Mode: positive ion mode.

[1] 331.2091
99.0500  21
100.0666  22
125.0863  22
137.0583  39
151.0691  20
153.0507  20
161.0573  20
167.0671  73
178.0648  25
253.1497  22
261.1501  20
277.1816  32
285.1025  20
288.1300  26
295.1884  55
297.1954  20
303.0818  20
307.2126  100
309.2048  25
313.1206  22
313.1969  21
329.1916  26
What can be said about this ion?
Losses from the precursor: H2O to 313.1969, 2 H2O to 295.1884. Tentative formulas, best first: C15H32NaO6+, score 0.14. Observed at 141 s.

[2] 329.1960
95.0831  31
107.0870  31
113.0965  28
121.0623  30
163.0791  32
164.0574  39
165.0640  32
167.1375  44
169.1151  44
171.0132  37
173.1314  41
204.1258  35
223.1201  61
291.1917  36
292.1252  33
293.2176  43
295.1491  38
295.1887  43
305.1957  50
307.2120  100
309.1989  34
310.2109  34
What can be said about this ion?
Losses from the precursor: HCl to 293.2176. Observed at 142 s.

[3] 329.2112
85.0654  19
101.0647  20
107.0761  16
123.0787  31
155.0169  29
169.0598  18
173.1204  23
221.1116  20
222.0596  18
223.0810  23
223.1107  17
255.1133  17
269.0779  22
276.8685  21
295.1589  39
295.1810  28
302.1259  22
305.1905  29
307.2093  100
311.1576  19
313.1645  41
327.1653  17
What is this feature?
Ion formula probably C21H29O3+. Some main peaks are unassigned, so the spectrum may be mixed. Observed at 143 s.

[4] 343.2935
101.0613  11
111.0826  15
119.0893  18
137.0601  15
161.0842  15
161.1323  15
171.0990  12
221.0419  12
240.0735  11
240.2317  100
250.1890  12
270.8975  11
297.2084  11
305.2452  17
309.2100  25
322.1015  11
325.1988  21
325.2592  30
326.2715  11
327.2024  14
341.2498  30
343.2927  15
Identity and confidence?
Tentative formulas, best first: C19H39N2O3+, score 0.08. Observed at 151 s.

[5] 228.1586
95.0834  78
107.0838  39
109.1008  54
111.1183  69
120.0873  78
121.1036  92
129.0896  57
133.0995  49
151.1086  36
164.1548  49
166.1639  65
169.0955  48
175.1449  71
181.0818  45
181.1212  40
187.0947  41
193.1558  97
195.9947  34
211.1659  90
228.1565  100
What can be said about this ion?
Ion formula probably C12H22NO3+. Some main peaks are unassigned, so the spectrum may be mixed. Observed at 151 s.

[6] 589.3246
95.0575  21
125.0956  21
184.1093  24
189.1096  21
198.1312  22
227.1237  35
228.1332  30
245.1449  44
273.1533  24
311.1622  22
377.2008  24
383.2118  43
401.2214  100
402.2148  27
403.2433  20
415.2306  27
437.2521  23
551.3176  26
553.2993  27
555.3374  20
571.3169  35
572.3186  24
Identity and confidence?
Losses from the precursor: H2O to 571.3169, H2S to 555.3374. Observed at 153 s.

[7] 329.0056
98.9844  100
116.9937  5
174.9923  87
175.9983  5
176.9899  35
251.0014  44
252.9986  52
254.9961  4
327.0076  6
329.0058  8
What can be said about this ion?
Tentative formulas, best first: C9H12N2NaO6P2+, score 0.08. Observed at 156 s.

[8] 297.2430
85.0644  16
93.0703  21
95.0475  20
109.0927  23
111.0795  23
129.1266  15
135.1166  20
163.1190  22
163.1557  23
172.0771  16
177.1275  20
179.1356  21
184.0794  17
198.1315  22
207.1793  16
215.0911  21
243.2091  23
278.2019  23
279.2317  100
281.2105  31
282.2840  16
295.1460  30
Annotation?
Losses from the precursor: H2O to 279.2317. Fragments with one fitting formula: 163.1557 C6H19N4O+, 135.1166 C10H15+, 93.0703 C7H9+. Observed at 158 s.

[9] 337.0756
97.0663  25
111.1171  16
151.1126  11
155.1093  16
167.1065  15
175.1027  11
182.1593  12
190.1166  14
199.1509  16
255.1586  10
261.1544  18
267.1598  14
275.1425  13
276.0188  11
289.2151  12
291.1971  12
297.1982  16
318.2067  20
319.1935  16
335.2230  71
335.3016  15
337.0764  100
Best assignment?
Fragments with one fitting formula: 151.1126 C10H15O+, 111.1171 C8H15+. Observed at 162 s.

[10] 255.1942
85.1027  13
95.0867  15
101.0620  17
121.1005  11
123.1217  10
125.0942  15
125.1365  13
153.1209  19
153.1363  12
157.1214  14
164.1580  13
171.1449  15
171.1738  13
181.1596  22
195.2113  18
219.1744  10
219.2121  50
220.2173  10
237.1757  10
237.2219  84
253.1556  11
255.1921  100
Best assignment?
Losses from the precursor: 2 H2O to 219.1744. Observed at 163 s.

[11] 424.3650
89.0577  14
133.0994  14
149.1278  11
151.0747  7 <C9H11O2+>
156.0331  10
169.0852  12 <C9H13O3+>
187.1574  8
192.1079  13
198.9914  7
210.1809  6
223.1966  11
283.1853  10
299.3209  12
324.3277  100 <C21H42NO+>
405.2469  9
405.3164  8
407.2701  9
407.3386  15 <C22H47O6+ (NH3 lost)>
408.3374  13
409.2623  10
409.3121  9
422.2965  9
What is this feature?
The ion is C22H50NO6+. A better scan would help confirm this. Confidence 0.90. Observed at 176 s.

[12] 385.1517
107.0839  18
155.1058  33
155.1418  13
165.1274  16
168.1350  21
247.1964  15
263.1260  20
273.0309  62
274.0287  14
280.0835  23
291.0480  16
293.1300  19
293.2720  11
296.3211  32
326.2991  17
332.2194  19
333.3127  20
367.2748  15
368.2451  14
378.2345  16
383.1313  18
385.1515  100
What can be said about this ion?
Ion formula probably C20H27NaO4P+. This ion alone may not settle the call. Observed at 178 s.

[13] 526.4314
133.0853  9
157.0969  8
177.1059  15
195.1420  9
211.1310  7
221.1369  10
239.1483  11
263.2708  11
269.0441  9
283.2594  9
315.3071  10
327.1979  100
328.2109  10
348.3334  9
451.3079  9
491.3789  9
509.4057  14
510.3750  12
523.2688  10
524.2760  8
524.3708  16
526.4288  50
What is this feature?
Ion formula probably C27H60NO8+. The call may need more than this one scan. Some main peaks are unassigned, so the spectrum may be mixed. Observed at 178 s.

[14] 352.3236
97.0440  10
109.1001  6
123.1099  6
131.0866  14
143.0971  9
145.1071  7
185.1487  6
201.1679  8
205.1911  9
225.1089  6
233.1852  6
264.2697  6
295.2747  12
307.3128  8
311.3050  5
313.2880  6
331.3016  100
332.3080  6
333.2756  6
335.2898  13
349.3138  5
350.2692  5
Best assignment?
Fragments with one fitting formula: 145.1071 C5H13N4O+, 131.0866 C10H11+. Observed at 180 s.

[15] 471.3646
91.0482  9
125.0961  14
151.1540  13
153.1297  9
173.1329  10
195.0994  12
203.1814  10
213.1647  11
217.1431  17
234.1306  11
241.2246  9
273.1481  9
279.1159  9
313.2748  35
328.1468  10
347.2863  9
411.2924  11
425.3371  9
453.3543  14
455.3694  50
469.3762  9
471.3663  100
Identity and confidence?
Losses from the precursor: H2O to 453.3543. Fragments with one fitting formula: 173.1329 C13H17+. Observed at 192 s.

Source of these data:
MS platform: maXis
Run type: blank
Study: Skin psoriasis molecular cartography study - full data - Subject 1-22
